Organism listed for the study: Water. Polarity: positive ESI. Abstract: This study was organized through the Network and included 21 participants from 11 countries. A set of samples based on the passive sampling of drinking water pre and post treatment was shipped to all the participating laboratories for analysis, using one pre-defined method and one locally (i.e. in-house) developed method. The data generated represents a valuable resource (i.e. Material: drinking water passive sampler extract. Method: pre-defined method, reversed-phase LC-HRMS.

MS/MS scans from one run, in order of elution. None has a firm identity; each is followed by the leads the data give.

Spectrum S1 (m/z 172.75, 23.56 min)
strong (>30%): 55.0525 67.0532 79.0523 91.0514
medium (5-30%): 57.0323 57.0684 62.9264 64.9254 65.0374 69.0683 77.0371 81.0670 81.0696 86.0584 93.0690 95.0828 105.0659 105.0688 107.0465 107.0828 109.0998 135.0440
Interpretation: Unknown.

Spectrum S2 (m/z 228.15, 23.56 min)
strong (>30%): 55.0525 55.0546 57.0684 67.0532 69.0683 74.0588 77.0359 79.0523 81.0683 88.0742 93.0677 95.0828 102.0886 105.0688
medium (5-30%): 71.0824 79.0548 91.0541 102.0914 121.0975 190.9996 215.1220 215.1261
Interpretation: Small ions: 121.0975 C4H13N2O2+, 91.0541 C7H7+, 55.0546 C4H7+. Commonly read as 91.0541 (benzyl or tropylium), though other structures fit.

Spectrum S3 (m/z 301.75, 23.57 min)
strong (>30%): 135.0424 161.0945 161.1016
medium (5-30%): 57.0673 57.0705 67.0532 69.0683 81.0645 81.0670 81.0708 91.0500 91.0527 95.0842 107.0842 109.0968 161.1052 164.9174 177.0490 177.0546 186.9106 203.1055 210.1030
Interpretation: Not annotated.

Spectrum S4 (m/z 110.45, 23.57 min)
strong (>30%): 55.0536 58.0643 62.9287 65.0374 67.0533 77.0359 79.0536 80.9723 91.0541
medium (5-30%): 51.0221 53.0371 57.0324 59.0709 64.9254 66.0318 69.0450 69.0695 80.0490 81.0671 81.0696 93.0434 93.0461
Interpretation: No annotation.

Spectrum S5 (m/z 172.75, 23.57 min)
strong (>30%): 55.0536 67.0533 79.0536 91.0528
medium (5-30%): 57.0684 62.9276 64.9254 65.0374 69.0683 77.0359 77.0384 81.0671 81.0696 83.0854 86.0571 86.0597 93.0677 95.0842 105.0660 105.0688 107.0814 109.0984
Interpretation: Unassigned.

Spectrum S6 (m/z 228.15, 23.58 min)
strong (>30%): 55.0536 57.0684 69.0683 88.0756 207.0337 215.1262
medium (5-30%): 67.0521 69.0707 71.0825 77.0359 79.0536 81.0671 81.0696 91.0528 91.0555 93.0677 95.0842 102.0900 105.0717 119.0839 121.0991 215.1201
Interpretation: Small ions: 81.0696 C6H9+.

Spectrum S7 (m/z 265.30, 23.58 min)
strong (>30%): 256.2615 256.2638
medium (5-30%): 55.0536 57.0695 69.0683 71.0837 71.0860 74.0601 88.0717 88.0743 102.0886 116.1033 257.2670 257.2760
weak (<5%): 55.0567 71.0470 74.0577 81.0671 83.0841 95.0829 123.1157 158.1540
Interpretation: Small ions: 57.0695 C4H9+.

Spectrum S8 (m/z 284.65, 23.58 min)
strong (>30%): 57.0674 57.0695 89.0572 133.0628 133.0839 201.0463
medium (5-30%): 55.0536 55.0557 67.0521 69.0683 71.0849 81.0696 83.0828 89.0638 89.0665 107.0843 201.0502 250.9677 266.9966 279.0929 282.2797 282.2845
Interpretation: Small ions: 81.0696 C6H9+, 57.0695 C4H9+.

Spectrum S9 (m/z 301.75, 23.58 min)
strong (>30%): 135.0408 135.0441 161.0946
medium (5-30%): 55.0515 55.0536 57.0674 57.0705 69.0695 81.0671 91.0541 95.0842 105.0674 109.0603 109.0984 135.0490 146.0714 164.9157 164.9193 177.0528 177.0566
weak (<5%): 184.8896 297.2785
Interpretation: Small ions: 91.0541 C7H7+, 69.0695 C5H9+.

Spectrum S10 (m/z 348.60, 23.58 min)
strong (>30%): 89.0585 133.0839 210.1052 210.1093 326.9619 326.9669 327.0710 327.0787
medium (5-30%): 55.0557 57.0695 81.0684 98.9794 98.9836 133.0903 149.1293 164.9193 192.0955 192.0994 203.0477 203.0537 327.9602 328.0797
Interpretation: Small ions: 57.0695 C4H9+.

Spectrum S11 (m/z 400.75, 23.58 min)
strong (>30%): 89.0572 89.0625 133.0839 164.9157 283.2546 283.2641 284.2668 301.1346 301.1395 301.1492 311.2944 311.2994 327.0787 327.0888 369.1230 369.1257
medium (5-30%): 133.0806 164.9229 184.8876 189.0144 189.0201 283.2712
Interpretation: Unassigned.

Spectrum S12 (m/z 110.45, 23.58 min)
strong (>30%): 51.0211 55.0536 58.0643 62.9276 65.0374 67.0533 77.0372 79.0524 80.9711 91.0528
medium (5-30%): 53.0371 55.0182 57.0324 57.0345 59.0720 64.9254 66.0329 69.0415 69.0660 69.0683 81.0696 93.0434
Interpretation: No confident match or formula.

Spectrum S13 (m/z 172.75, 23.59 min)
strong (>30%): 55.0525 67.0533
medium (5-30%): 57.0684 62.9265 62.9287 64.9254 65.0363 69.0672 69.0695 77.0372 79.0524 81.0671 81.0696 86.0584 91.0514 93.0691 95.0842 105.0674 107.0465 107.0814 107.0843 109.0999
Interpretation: Unassigned.

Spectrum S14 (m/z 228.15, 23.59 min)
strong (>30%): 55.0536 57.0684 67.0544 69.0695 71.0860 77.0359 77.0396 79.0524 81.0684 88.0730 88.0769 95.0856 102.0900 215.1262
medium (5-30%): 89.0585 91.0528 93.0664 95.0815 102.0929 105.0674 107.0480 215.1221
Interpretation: Small ions: 95.0856 C7H11+, 71.0860 C5H11+, 69.0695 C5H9+, 67.0544 C5H7+.

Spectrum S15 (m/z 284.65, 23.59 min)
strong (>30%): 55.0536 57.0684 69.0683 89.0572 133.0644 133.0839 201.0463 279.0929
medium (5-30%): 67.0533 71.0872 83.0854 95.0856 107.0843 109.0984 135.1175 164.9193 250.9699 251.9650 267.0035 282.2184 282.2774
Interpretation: Small ions: 83.0854 C6H11+.
